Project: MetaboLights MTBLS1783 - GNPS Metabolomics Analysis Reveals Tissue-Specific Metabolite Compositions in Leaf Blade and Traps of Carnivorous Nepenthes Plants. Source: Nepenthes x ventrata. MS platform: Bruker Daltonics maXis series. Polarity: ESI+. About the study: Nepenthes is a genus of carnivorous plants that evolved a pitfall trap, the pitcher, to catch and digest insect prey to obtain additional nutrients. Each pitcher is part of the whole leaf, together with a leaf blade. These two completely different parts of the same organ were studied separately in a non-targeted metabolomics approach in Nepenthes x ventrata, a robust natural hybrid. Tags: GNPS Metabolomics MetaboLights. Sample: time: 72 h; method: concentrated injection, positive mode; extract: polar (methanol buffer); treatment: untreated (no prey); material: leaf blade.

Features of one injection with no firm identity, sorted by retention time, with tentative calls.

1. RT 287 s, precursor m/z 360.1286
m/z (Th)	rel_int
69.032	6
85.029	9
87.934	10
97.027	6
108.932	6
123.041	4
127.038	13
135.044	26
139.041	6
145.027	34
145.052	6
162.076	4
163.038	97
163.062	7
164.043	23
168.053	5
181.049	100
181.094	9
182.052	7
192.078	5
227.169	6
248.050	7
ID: Fragment formulas: 181.049 C9H9O4+, 163.038 C9H7O3+, 135.044 C8H7O2+, 127.038 C6H7O3+, 97.027 C5H5O2+, 85.029 C4H5O2+. [M+NH4]+ of C15H18O9; probably Glucocaffeic acid, O=C(O)C=Cc1ccc(OC2OC(CO)C(O)C(O)C2O)c(O)c1 or a near isomer.
Chance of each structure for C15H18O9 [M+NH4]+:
- Glucocaffeic acid, O=C(O)C=Cc1ccc(OC2OC(CO)C(O)C(O)C2O)c(O)c1 22%
- Caffeic acid 3-glucoside, O=C(O)C=Cc1ccc(O)c(OC2OC(CO)C(O)C(O)C2O)c1 21%
- Caffeic acid hexoside, O=C(C=Cc1ccc(O)c(O)c1)OC1OC(CO)C(O)C(O)C1O 11%
- something else 46%

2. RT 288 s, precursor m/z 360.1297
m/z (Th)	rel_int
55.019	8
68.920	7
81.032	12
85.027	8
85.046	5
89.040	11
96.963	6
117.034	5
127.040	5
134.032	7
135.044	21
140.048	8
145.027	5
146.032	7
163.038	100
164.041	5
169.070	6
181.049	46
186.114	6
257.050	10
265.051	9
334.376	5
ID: Tentative composition C15H22NO9+. A better scan would help confirm this.
Chance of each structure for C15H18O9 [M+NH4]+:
- Caffeic acid hexoside, O=C(C=Cc1ccc(O)c(O)c1)OC1OC(CO)C(O)C(O)C1O 21%
- Glucocaffeic acid, O=C(O)C=Cc1ccc(OC2OC(CO)C(O)C(O)C2O)c(O)c1 13%
- Caffeic acid 3-glucoside, O=C(O)C=Cc1ccc(O)c(OC2OC(CO)C(O)C(O)C2O)c1 12%
- something else 54%

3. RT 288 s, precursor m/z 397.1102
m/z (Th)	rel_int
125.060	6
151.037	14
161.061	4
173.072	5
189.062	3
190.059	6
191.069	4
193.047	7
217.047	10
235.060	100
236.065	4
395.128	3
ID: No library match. No confident formula. Mass differences fit C6H10O5 to 235.060, C6H12O6 to 217.047.

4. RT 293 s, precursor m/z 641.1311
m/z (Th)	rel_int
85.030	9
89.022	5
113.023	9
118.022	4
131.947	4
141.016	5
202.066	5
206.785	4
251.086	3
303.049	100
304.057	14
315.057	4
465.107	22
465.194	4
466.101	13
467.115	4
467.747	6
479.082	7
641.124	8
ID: Likely formula C27H28O18 ([M+H]+, ion C27H29O18+). A better scan would help confirm this.
Chance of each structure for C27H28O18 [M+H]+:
- Nelumboside, O=C(O)C1OC(Oc2c(-c3ccc(O)c(O)c3)oc3cc(O)cc(O)c3c2=O)C(O)C(O)C1OC1OC(CO)C(O)C(O)C1O 4%
- O=C(O)C1OC(Oc2ccc(-c3oc4cc(O)cc(O)c4c(=O)c3OC3OC(C(O)CO)C(O)C3O)cc2O)C(O)C(O)C1O 3%
- O=C(O)C1OC(Oc2cc(O)c3c(=O)c(OC4OC(C(O)CO)C(O)C4O)c(-c4ccc(O)c(O)c4)oc3c2)C(O)C(O)C1O 3%
- something else 90%

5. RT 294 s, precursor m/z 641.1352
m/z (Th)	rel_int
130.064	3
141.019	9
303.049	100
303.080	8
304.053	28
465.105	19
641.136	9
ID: Likely formula C27H28O18 ([M+H]+, ion C27H29O18+). A better scan would help confirm this.
Chance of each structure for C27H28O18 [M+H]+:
- Nelumboside, O=C(O)C1OC(Oc2c(-c3ccc(O)c(O)c3)oc3cc(O)cc(O)c3c2=O)C(O)C(O)C1OC1OC(CO)C(O)C(O)C1O 4%
- O=C(O)C1OC(Oc2ccc(-c3oc4cc(O)cc(O)c4c(=O)c3OC3OC(C(O)CO)C(O)C3O)cc2O)C(O)C(O)C1O 3%
- O=C(O)C1OC(Oc2cc(O)c3c(=O)c(OC4OC(C(O)CO)C(O)C4O)c(-c4ccc(O)c(O)c4)oc3c2)C(O)C(O)C1O 3%
- something else 90%

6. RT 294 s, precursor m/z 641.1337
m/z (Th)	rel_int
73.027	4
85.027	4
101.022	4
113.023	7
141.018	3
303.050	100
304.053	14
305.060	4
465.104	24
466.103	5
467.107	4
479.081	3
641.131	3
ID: Tentatively Nelumboside, O=C(O)C1OC(Oc2c(-c3ccc(O)c(O)c3)oc3cc(O)cc(O)c3c2=O)C(O)C(O)C1OC1OC(CO)C(O)C(O)C1O or a related isomer (C27H28O18, [M+H]+). Likely class: Flavonoids.

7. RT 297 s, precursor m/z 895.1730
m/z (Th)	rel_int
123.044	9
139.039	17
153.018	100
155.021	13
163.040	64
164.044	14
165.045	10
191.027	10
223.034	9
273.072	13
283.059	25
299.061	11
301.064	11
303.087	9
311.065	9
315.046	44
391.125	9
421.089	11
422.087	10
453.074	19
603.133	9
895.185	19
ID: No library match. No confident formula. Small ions: 139.039 C7H7O3+, 123.044 C7H7O2+.

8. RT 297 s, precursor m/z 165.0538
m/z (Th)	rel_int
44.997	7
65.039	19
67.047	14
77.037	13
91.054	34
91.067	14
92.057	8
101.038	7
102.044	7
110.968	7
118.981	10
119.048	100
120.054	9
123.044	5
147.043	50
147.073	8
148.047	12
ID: Composition C9H9O3+; not identified further. Likely class: Cinnamic acids and derivatives. A better scan would help confirm this.

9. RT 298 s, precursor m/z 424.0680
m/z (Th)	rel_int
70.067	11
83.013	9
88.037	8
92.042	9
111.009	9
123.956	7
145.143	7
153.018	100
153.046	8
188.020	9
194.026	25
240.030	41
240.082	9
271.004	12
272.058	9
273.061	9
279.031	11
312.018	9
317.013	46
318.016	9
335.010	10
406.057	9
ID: Likely formula C18H17NO9S ([M+H]+, ion C18H18NO9S+). A better scan would help confirm this.
Chance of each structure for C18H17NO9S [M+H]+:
- NC(CSc1c(C2Oc3cc(O)cc(O)c3C(=O)C2O)ccc(O)c1O)C(=O)O (in silico) 10%
- NC(CSc1cc(C2Oc3cc(O)cc(O)c3C(=O)C2O)cc(O)c1O)C(=O)O (in silico) 3%
- something else 87%

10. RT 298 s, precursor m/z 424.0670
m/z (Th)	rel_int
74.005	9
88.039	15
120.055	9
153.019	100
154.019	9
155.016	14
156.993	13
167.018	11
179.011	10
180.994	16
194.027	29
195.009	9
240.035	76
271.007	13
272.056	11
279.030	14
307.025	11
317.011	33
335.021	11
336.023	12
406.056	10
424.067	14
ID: Main product ions: 317.011 C15H9O6S+, 240.035 C6H10NO9+, 194.027 C9H8NO2S+. Likely formula C18H17NO9S ([M+H]+, ion C18H18NO9S+).
Chance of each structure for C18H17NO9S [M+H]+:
- NC(CSc1c(C2Oc3cc(O)cc(O)c3C(=O)C2O)ccc(O)c1O)C(=O)O (in silico) 11%
- NC(CSc1cc(C2Oc3cc(O)cc(O)c3C(=O)C2O)cc(O)c1O)C(=O)O (in silico) 3%
- something else 86%

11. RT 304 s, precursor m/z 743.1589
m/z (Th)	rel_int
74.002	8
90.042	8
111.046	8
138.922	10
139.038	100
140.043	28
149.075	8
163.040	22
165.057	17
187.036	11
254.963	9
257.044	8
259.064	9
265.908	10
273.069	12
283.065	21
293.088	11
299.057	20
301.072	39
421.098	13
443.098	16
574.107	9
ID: Tentative composition C35H35O16S+. A better scan would help confirm this.

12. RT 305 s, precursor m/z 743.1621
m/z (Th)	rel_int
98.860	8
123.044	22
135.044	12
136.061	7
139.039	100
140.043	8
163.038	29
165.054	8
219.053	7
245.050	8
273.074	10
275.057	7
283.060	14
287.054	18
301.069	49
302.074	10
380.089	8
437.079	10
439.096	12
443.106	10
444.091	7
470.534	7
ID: Tentative composition C35H35O16S+. A better scan would help confirm this.

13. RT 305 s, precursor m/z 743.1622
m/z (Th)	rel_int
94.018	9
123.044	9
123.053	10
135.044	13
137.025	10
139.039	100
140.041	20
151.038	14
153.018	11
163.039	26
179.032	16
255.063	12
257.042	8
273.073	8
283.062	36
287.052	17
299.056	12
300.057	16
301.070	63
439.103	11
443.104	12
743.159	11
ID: Tentative composition C35H35O16S+. A better scan would help confirm this.

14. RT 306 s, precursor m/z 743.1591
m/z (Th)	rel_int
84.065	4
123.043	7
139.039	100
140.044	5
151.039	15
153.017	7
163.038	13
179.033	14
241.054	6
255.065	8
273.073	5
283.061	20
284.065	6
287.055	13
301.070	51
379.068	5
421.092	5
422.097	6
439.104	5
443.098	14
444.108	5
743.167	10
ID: Tentative composition C35H35O16S+. A better scan would help confirm this.

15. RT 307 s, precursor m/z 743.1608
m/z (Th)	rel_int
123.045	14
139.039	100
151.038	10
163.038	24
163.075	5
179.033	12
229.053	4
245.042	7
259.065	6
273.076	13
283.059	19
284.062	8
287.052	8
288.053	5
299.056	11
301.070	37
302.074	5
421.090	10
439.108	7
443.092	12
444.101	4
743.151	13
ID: Tentative composition C35H35O16S+. A better scan would help confirm this.

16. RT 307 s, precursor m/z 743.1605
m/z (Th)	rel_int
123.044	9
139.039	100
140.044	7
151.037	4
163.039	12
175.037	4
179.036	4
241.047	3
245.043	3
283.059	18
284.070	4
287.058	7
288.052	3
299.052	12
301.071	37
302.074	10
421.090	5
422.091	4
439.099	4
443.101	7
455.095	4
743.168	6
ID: Tentative composition C35H35O16S+. A better scan would help confirm this.

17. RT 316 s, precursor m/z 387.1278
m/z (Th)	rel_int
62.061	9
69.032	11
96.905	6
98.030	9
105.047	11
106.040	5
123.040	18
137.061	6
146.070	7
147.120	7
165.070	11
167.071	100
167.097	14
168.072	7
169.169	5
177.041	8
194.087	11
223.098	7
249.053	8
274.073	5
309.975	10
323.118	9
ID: Tentative composition C17H23O10+. A better scan would help confirm this.

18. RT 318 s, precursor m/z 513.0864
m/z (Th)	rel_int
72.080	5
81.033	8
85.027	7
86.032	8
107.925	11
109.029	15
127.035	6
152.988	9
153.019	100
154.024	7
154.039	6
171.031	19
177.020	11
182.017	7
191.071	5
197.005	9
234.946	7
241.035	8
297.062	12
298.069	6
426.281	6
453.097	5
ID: Tentative composition C21H21O15+. A better scan would help confirm this.

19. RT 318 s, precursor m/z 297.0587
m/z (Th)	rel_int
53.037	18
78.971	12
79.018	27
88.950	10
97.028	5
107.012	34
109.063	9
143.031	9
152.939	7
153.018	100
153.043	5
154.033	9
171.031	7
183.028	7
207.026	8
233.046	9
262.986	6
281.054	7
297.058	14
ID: Main product ions: 183.028 C8H7O5+, 153.018 C7H5O4+, 79.018 C5H3O+. Likely formula C13H12O8 ([M+H]+, ion C13H13O8+). Likely class: Benzene and substituted derivatives.

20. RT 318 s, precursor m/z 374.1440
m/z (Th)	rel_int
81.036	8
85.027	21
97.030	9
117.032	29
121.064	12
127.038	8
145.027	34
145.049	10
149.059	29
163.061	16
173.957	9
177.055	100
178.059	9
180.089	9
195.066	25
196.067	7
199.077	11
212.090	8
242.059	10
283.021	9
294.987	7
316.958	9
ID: Likely formula C16H20O9 ([M+NH4]+, ion C16H24NO9+). A better scan would help confirm this.
Chance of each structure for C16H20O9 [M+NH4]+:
- Feruloyl Hexoside, COc1cc(C=CC(=O)OC2OC(CO)C(O)C(O)C2O)ccc1O 12%
- something else 88%

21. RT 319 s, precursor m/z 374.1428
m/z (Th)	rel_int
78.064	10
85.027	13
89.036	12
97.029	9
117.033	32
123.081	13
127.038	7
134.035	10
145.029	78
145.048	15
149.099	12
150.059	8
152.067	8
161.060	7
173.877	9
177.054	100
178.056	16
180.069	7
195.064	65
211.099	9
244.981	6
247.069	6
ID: Tentatively COc1cc(C=CC(=O)O)ccc1OC1OC(CO)C(O)C(O)C1O or a related isomer (C16H20O9, [M+NH4]+).
Chance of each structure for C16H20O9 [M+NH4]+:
- COc1cc(C=CC(=O)O)ccc1OC1OC(CO)C(O)C(O)C1O 40%
- Feruloyl Hexoside, COc1cc(C=CC(=O)OC2OC(CO)C(O)C(O)C2O)ccc1O 12%
- something else 48%

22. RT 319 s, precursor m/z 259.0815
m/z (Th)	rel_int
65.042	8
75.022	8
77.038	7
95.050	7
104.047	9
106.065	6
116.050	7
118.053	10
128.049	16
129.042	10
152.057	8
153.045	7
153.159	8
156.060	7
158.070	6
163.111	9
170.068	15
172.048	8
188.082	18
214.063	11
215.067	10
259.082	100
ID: Tentative composition C12H11N4O3+.
